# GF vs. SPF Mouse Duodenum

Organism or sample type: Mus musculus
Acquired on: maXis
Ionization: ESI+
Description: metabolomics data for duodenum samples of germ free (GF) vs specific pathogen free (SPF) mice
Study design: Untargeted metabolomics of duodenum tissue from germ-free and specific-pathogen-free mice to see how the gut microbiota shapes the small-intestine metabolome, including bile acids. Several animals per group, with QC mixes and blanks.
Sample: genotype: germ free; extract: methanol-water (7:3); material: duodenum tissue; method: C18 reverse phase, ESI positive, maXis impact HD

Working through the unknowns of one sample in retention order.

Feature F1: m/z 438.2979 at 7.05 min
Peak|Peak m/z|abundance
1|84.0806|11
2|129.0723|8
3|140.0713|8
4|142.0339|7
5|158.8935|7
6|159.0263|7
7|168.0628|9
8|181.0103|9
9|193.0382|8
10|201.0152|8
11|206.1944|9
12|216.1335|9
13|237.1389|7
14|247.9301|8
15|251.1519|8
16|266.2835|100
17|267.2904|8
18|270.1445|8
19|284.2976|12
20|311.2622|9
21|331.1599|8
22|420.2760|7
Peaks explained: 266.2835 C18H36N+, 140.0713 C7H10NO2+, 84.0806 C5H10N+. Best ion formula, uncertain: C21H45NO6P+. Confidence 0.89.
Chance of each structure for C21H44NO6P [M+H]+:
- CCCCCCCCCCCCCCCC(O)C(COP(=O)(O)OC)NC(C)=O (0.15)
- something else (0.85)

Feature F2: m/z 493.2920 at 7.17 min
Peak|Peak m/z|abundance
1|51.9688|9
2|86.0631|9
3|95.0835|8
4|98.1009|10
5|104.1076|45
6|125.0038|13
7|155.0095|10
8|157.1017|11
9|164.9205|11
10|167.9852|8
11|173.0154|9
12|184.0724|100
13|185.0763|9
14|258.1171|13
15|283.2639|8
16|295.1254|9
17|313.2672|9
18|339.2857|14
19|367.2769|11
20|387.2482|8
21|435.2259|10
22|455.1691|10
Fragments with one fitting formula: 157.1017 C12H13+, 104.1076 C5H14NO+. Commonly read as 104.1076 (choline), though other structures fit.

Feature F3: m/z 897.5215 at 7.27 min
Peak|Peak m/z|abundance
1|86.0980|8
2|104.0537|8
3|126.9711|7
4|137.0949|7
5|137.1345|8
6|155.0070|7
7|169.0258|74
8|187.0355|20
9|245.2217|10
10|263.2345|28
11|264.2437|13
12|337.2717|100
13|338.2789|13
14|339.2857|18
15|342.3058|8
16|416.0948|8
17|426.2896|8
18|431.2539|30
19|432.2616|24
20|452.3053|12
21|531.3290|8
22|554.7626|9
Best ion formula, uncertain: C44H83O14P2+. This ion alone may not settle the call.

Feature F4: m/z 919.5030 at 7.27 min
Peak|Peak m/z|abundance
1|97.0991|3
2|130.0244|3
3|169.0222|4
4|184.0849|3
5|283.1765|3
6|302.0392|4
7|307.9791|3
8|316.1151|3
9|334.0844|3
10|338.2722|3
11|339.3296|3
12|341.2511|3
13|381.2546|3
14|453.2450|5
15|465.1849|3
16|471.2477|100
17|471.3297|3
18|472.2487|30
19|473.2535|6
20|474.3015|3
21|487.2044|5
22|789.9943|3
Best ion formula, uncertain: C44H82NaO14P2+. This ion alone may not settle the call. Confidence 0.51.

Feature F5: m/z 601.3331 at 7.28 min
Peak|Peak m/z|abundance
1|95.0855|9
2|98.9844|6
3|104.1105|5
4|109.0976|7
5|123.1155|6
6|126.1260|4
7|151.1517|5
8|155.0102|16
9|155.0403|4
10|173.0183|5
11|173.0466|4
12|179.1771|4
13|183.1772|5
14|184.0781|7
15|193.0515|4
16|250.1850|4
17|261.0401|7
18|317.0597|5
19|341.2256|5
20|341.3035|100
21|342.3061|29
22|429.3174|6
Fragments: 341.3035 C21H41O3+, 155.0102 C3H8O5P+, 95.0855 C7H11+. Probably LPI 18:0, C27H53O12P, as [M+H]+. Confidence 0.72.

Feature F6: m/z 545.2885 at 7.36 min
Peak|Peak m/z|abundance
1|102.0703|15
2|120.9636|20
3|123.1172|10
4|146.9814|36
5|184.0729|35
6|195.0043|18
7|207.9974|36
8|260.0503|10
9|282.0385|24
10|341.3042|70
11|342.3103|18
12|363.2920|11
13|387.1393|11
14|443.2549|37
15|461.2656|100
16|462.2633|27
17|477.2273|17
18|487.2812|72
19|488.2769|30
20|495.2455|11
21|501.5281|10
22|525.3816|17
Mass differences fit C5H8 to 477.2273. Fragments with one fitting formula: 123.1172 C9H15+.

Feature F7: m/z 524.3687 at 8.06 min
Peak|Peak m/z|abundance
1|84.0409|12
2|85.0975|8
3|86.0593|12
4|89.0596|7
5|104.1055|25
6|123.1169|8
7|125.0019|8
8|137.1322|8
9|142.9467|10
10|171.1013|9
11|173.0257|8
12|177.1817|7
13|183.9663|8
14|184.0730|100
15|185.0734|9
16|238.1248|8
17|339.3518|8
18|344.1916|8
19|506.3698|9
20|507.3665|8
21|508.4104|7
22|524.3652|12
Assigned ions: 184.0730 C5H15NO4P+, 171.1013 C9H15O3+, 137.1322 C10H17+, 86.0593 C4H8NO+. Best ion formula, uncertain: C26H55NO7P+. Class: Glycerophospholipids. Confidence 0.66.

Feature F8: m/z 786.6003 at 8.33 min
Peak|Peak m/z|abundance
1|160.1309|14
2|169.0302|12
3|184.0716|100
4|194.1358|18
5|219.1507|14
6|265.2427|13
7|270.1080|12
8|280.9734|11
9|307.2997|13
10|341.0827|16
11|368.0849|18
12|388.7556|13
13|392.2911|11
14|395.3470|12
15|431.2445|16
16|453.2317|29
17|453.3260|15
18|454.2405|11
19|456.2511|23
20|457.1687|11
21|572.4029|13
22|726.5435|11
Best ion formula, uncertain: C44H85NO8P+.

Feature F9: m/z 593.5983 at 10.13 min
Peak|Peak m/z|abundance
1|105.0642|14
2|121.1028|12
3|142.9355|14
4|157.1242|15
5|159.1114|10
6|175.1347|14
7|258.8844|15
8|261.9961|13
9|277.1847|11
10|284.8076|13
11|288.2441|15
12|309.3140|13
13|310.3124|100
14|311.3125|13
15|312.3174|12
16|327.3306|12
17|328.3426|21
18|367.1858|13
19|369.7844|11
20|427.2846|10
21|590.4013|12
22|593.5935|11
Best ion formula, uncertain: C38H77N2O2+.

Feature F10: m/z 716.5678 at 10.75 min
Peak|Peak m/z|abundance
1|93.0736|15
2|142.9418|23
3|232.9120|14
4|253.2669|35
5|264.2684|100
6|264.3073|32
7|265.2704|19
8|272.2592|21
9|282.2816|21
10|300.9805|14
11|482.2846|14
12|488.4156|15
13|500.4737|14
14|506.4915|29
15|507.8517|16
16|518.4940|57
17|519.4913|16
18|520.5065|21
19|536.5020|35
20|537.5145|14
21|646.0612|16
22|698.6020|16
Main product ions: 518.4940 C34H64NO2+, 264.2684 C18H34N+. Probably HexCer 34:1;O3, C40H77NO9, as [M+H]+. Much of the strong signal is not assigned to this ion.
